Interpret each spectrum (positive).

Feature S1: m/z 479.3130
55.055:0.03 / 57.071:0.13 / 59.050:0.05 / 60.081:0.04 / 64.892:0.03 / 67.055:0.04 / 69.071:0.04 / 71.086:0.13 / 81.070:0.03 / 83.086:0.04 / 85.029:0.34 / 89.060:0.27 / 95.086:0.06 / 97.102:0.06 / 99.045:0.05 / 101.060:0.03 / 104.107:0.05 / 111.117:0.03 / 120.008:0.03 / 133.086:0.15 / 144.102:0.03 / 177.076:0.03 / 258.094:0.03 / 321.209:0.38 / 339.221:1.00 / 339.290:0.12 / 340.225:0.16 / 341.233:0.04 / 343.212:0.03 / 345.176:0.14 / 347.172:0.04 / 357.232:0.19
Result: Low-mass fragments fit 133.086 C6H13O3+, 104.107 C5H14NO+, 97.102 C7H13+, 95.086 C7H11+, 89.060 C4H9O2+, 85.029 C4H5O2+. Observed at 33.8 min.

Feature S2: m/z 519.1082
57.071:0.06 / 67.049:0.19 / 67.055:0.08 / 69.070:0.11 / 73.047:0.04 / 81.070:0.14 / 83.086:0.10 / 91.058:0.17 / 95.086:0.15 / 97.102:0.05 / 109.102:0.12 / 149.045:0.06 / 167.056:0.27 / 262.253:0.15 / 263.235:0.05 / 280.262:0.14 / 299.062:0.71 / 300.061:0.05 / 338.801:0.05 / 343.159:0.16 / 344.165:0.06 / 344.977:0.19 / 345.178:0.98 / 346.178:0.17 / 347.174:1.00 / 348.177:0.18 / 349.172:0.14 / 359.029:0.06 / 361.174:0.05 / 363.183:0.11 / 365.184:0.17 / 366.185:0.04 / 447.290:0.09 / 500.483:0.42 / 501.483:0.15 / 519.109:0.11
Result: Low-mass fragments fit 149.045 C5H9O5+, 109.102 C8H13+, 95.086 C7H11+, 83.086 C6H11+, 81.070 C6H9+, 69.070 C5H9+, 67.055 C5H7+, 57.071 C4H9+. Observed at 33.9 min.

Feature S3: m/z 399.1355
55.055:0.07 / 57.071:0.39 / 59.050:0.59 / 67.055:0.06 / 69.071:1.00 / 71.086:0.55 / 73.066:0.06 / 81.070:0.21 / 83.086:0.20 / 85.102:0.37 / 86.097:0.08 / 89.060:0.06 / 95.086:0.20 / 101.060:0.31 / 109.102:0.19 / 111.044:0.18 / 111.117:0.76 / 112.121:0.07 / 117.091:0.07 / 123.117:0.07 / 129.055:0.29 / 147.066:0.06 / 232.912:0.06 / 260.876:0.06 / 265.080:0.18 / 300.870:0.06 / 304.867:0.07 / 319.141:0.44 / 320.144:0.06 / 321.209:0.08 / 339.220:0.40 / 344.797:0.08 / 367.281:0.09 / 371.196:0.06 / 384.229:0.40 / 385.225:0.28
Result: Ranked ion formulas (unconfirmed): C12H23N4O11+ (score 0.09, explains 68%). Low-mass fragments fit 147.066 C6H11O4+, 129.055 C6H9O3+, 123.117 C9H15+, 117.091 C6H13O2+, 111.117 C8H15+, 111.044 C6H7O2+, 109.102 C8H13+, 101.060 C5H9O2+, 95.086 C7H11+, 89.060 C4H9O2+, 86.097 C5H12N+, 85.102 C6H13+, 83.086 C6H11+, 81.070 C6H9+, 71.086 C5H11+, 69.071 C5H9+, 59.050 C3H7O+. Observed at 33.9 min.

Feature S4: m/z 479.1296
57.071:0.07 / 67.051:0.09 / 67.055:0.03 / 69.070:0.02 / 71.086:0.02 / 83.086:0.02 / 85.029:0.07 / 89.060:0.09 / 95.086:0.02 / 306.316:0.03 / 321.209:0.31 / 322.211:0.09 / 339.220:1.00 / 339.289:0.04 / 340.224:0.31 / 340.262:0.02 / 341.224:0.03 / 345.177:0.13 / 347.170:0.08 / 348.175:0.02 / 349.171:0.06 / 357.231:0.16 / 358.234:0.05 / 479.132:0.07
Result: Low-mass fragments fit 89.060 C4H9O2+, 85.029 C4H5O2+, 57.071 C4H9+. Observed at 34.0 min.

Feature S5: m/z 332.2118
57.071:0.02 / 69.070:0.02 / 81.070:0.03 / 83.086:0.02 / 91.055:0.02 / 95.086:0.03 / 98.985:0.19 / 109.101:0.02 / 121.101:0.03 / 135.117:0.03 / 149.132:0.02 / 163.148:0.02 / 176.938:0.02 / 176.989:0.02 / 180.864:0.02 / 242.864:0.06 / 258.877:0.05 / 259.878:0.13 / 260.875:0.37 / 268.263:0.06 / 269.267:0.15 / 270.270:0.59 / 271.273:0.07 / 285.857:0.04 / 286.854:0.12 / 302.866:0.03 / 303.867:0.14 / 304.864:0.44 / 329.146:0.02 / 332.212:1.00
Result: Low-mass fragments fit 121.101 C9H13+, 81.070 C6H9+. Observed at 34.9 min.

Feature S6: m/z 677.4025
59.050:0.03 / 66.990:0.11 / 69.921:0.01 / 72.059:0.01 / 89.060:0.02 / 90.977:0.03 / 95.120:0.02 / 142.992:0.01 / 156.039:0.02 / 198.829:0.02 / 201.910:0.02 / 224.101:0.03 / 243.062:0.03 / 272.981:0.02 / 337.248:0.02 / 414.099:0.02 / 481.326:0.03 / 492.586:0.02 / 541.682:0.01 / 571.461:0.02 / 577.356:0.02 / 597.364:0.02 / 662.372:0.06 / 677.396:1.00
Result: Low-mass fragments fit 89.060 C4H9O2+, 59.050 C3H7O+. Observed at 35.2 min.

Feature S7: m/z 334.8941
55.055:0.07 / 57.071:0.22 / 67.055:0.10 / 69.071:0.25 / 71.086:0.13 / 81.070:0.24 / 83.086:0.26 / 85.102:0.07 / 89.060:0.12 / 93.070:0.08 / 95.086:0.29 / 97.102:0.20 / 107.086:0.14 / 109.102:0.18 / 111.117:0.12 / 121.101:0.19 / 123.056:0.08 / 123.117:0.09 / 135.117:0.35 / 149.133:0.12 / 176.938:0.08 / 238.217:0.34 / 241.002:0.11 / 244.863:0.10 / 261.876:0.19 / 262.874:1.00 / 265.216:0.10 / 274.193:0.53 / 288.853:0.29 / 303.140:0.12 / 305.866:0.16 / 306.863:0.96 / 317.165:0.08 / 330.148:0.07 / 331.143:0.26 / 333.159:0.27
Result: Neutral losses: C2H4 to 306.863, C2H6O to 288.853. Low-mass fragments fit 123.117 C9H15+, 123.056 C6H7N2O+, 121.101 C9H13+, 111.117 C8H15+, 109.102 C8H13+, 107.086 C8H11+, 97.102 C7H13+, 95.086 C7H11+, 93.070 C7H9+, 89.060 C4H9O2+, 85.102 C6H13+, 83.086 C6H11+, 81.070 C6H9+, 71.086 C5H11+, 69.071 C5H9+, 67.055 C5H7+, 55.055 C4H7+. Observed at 35.8 min.

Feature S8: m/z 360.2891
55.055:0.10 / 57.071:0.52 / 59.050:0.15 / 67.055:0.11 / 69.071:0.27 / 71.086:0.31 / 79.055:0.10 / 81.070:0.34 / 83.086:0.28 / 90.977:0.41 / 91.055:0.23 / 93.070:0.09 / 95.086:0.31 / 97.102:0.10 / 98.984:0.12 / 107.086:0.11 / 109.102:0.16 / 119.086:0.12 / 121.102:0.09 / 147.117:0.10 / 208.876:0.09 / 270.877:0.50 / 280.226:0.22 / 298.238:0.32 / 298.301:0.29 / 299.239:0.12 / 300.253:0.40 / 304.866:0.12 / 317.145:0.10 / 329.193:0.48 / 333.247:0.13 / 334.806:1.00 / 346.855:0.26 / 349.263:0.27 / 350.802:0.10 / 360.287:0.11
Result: Low-mass fragments fit 147.117 C11H15+, 121.102 C9H13+, 119.086 C9H11+, 109.102 C8H13+, 107.086 C8H11+, 97.102 C7H13+, 95.086 C7H11+, 93.070 C7H9+, 91.055 C7H7+, 83.086 C6H11+, 81.070 C6H9+, 79.055 C6H7+, 71.086 C5H11+, 69.071 C5H9+, 55.055 C4H7+. Observed at 35.9 min.

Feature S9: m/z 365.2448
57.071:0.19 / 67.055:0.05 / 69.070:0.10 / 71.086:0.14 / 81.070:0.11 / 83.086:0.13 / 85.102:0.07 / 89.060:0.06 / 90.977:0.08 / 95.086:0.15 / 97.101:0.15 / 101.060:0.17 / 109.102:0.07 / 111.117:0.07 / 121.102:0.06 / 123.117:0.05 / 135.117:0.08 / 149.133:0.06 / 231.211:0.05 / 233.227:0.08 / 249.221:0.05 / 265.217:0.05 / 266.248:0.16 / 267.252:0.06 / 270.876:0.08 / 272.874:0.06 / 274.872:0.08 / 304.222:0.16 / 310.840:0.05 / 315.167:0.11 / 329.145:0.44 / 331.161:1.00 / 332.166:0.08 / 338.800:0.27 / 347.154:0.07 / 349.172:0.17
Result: Low-mass fragments fit 149.133 C11H17+, 135.117 C10H15+, 121.102 C9H13+, 111.117 C8H15+, 109.102 C8H13+, 101.060 C5H9O2+, 97.101 C7H13+, 95.086 C7H11+, 89.060 C4H9O2+, 85.102 C6H13+, 83.086 C6H11+, 81.070 C6H9+, 71.086 C5H11+, 69.070 C5H9+, 57.071 C4H9+. Observed at 35.9 min.

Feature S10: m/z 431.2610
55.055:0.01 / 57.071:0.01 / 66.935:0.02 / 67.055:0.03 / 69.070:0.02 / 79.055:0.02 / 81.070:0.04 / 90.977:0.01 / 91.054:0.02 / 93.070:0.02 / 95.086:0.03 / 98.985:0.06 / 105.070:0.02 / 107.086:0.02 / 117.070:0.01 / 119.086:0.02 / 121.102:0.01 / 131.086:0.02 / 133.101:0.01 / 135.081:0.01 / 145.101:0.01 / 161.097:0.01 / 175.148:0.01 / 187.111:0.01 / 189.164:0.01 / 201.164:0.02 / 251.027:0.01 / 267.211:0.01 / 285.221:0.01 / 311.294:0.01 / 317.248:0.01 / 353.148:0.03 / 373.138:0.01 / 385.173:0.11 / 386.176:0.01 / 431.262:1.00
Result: Low-mass fragments fit 135.081 C9H11O+, 133.101 C10H13+, 131.086 C10H11+, 121.102 C9H13+, 119.086 C9H11+, 117.070 C9H9+, 107.086 C8H11+, 105.070 C8H9+, 95.086 C7H11+, 93.070 C7H9+, 91.054 C7H7+, 81.070 C6H9+, 79.055 C6H7+, 69.070 C5H9+, 67.055 C5H7+, 57.071 C4H9+, 55.055 C4H7+. Observed at 36.1 min.

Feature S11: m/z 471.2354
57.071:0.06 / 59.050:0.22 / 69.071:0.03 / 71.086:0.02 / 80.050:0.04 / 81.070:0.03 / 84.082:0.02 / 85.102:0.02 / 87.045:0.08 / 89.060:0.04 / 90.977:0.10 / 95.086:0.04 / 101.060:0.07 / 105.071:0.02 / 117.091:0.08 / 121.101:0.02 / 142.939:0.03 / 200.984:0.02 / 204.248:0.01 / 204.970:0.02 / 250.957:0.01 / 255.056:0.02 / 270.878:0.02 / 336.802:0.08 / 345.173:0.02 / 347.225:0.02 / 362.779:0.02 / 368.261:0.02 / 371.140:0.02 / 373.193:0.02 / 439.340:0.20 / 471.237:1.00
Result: Low-mass fragments fit 121.101 C9H13+, 117.091 C6H13O2+, 105.071 C8H9+, 101.060 C5H9O2+, 95.086 C7H11+, 89.060 C4H9O2+, 87.045 C4H7O2+, 85.102 C6H13+, 81.070 C6H9+, 80.050 C5H6N+, 71.086 C5H11+, 69.071 C5H9+. Observed at 36.4 min.

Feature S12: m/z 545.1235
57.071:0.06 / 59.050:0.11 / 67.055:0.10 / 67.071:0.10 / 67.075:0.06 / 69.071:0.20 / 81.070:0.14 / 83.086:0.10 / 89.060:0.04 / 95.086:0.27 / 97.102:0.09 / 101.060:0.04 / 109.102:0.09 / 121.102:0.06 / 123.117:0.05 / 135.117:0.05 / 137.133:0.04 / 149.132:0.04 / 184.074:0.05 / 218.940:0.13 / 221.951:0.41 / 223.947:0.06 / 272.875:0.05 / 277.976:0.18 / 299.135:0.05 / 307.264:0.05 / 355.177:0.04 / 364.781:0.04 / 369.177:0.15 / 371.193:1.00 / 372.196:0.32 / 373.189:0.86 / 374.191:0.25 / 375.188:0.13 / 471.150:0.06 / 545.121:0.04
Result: Low-mass fragments fit 135.117 C10H15+, 123.117 C9H15+, 121.102 C9H13+, 109.102 C8H13+, 97.102 C7H13+, 95.086 C7H11+, 83.086 C6H11+, 81.070 C6H9+, 69.071 C5H9+, 67.055 C5H7+. Observed at 36.5 min.

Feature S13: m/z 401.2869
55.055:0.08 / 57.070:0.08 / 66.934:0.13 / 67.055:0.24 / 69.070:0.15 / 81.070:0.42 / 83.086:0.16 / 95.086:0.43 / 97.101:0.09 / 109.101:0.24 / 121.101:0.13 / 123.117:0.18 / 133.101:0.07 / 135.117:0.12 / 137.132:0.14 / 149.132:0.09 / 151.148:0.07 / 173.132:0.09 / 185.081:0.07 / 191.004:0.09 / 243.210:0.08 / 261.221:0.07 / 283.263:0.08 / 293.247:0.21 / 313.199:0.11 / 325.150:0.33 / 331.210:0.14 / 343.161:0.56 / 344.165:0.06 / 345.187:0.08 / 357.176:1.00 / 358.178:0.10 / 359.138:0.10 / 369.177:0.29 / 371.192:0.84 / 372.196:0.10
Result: Low-mass fragments fit 137.132 C10H17+, 135.117 C10H15+, 123.117 C9H15+, 121.101 C9H13+, 109.101 C8H13+, 97.101 C7H13+, 95.086 C7H11+, 83.086 C6H11+, 81.070 C6H9+, 69.070 C5H9+, 67.055 C5H7+, 57.070 C4H9+, 55.055 C4H7+. Observed at 36.6 min.

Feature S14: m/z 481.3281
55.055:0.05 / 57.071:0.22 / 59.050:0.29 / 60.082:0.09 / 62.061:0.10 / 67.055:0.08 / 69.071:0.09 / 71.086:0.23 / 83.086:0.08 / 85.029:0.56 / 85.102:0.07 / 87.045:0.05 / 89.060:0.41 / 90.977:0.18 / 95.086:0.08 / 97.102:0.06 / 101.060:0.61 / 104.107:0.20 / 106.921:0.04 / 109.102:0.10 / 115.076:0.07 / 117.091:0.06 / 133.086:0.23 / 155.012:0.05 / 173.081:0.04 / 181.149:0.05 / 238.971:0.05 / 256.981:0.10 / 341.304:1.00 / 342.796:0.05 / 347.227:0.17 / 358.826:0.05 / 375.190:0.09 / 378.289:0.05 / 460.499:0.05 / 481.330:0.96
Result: Low-mass fragments fit 133.086 C6H13O3+, 117.091 C6H13O2+, 115.076 C6H11O2+, 109.102 C8H13+, 104.107 C5H14NO+, 101.060 C5H9O2+, 97.102 C7H13+, 95.086 C7H11+, 89.060 C4H9O2+, 85.102 C6H13+, 85.029 C4H5O2+, 83.086 C6H11+, 71.086 C5H11+, 59.050 C3H7O+, 57.071 C4H9+. Observed at 36.6 min.

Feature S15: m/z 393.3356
55.055:0.19 C4H7+ / 57.034:0.14 C3H5O+ / 57.071:0.28 C4H9+ / 67.055:0.29 C5H7+ / 69.071:0.46 C5H9+ / 71.086:0.23 C5H11+ / 79.055:0.08 C6H7+ / 81.070:0.47 C6H9+ / 83.086:0.48 C6H11+ / 85.102:0.09 C6H13+ / 93.070:0.12 C7H9+ / 95.086:0.56 C7H11+ / 97.102:0.35 C7H13+ / 107.086:0.14 C8H11+ / 109.101:0.31 C8H13+ / 111.117:0.12 C8H15+ / 121.101:0.26 C9H13+ / 123.117:0.19 C9H15+ / 133.101:0.08 C10H13+ / 135.117:0.16 C10H15+ / 137.132:0.08 C10H17+ / 149.023:0.53 / 149.132:0.08 C11H17+ / 150.027:0.33 / 161.132:0.08 C12H17+ / 298.872:0.12 / 300.869:0.18 / 302.867:0.24 / 319.298:0.10 / 338.801:0.28 / 347.177:0.15 / 347.225:1.00 / 348.230:0.10 / 364.780:0.08 / 365.235:0.11 / 393.339:0.49 C25H45O3+ (precursor)
Result: The ion is C25H45O3+. This ion alone may not settle the call. (p = 0.94). Observed at 36.7 min.

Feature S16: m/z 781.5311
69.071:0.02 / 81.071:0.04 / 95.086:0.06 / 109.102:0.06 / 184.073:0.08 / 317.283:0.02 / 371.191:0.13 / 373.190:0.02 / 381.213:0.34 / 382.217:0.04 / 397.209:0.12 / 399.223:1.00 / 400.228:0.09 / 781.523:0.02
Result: Low-mass fragments fit 109.102 C8H13+, 95.086 C7H11+. Observed at 36.7 min.

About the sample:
Organism: Vulcanidas insolatus
MS platform: Q Exactive
Preparation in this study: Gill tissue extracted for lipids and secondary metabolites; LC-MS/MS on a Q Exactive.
Sample metadata: material: gill tissue
Study: Bathymodiolus comp
Repository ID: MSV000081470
